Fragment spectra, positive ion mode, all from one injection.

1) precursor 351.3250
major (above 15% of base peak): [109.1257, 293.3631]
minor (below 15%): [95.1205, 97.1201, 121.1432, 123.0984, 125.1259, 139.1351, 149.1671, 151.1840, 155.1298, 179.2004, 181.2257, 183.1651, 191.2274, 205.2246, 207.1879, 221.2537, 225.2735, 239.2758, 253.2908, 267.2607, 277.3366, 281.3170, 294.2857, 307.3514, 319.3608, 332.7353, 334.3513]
Ion formula C23H43O2+; adduct and structure open. This scan alone may not settle the call. Some main peaks are unassigned, so the spectrum may be mixed. Eluted at 1601 s.

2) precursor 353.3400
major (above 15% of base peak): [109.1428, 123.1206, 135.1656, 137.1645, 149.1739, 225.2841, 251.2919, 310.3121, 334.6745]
Ion formula C23H45O2+; adduct and structure open. This scan alone may not settle the call. Some main peaks are unassigned, so the spectrum may be mixed. Eluted at 1603 s.

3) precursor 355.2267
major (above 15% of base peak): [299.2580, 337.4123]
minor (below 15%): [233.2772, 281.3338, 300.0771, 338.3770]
Tentative composition C23H31O3+. This scan alone may not settle the call. Some main peaks are unassigned, so the spectrum may be mixed. Eluted at 1604 s.

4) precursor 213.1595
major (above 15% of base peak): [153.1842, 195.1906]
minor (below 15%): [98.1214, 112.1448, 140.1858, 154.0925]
Tentative composition C11H21N2O2+. Some main peaks are unassigned, so the spectrum may be mixed. Eluted at 1607 s.

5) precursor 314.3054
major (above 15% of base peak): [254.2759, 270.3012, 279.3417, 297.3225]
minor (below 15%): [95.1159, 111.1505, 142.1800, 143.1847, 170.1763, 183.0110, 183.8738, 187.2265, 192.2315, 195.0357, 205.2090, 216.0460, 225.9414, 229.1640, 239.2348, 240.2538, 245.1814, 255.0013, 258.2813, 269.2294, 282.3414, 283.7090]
Tentative composition C19H40NO2+. Eluted at 1614 s.

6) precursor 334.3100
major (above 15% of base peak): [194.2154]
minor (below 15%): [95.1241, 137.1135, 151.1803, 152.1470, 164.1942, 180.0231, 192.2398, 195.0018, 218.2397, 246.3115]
Ion formula C22H40NO+; adduct and structure open. This scan alone may not settle the call. Some main peaks are unassigned, so the spectrum may be mixed. Eluted at 1618 s.

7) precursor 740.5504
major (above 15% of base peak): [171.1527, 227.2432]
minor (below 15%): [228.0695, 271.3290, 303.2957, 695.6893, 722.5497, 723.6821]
Tentative composition C38H78NO12+. This scan alone may not settle the call. Some main peaks are unassigned, so the spectrum may be mixed. Eluted at 1619 s.

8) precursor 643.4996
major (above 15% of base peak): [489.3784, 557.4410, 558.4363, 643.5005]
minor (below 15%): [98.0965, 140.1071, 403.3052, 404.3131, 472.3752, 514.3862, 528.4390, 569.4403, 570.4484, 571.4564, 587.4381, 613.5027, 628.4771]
Reads as inorganic or metal-containing ion. This scan alone may not settle the call. Eluted at 1621 s.

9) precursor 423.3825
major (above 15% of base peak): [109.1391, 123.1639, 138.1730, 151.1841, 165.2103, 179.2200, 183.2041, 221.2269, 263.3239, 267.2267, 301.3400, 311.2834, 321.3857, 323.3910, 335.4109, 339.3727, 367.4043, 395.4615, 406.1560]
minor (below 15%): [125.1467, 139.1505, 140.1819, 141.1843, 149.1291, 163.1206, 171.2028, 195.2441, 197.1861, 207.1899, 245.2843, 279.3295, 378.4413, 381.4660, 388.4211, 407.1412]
Ion formula C27H51O3+; adduct and structure open. This scan alone may not settle the call. Some main peaks are unassigned, so the spectrum may be mixed. Eluted at 1624 s.

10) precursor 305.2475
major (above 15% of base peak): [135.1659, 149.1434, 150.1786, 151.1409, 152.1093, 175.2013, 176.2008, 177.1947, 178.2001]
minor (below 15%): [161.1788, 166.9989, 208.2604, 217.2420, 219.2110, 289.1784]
Ion formula C20H33O2+; adduct and structure open. This scan alone may not settle the call. Some main peaks are unassigned, so the spectrum may be mixed. Eluted at 1624 s.

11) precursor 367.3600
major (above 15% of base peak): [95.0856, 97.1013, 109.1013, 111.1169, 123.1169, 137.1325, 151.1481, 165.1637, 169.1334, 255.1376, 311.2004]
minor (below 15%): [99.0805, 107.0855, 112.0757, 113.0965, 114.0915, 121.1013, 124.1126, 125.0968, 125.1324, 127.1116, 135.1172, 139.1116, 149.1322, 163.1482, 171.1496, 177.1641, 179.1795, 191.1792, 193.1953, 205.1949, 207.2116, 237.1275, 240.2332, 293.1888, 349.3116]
By mass alone: 165.1637 C12H21+, 163.1482 C12H19+, 151.1481 C11H19+, 149.1322 C11H17+, 137.1325 C10H17+, 135.1172 C10H15+, 125.1324 C9H17+, 125.0968 C8H13O+, 124.1126 C8H14N+, 123.1169 C9H15+, 121.1013 C9H13+, 111.1169 C8H15+, 109.1013 C8H13+, 107.0855 C8H11+, 97.1013 C7H13+, 95.0856 C7H11+. Eluted at 1626 s.

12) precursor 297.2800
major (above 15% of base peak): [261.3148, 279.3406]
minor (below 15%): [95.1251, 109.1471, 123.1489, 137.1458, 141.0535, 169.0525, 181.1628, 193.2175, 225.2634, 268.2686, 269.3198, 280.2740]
Ion formula C19H37O2+; adduct and structure open. This scan alone may not settle the call. Some main peaks are unassigned, so the spectrum may be mixed. Eluted at 1627 s.

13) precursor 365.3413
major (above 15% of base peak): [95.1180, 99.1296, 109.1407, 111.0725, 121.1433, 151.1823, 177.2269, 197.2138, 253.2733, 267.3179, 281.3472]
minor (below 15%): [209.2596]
Ion formula C24H45O2+; adduct and structure open. This scan alone may not settle the call. Some main peaks are unassigned, so the spectrum may be mixed. Eluted at 1631 s.

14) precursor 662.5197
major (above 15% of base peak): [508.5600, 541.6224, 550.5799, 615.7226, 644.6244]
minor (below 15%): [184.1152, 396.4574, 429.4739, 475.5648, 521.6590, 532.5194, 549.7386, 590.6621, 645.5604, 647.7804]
Reads as inorganic or metal-containing ion. This scan alone may not settle the call. Eluted at 1632 s.

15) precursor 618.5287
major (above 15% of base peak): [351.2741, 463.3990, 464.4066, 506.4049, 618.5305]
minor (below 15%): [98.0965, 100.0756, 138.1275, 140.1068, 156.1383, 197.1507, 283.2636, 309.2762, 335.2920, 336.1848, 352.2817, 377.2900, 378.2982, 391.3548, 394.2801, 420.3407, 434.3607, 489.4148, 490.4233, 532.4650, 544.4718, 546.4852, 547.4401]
Reads as inorganic or metal-containing ion. This scan alone may not settle the call. Eluted at 1633 s.

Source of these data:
Species: Homo sapiens
Mass spectrometer: LTQ Orbitrap Velos
Run details: treatment: mock infection; method: lipidomics LC-MS/MS positive mode, HSS T3 column, LTQ Orbitrap Velos; time: 12 h; material: primary human airway epithelial cells
Title: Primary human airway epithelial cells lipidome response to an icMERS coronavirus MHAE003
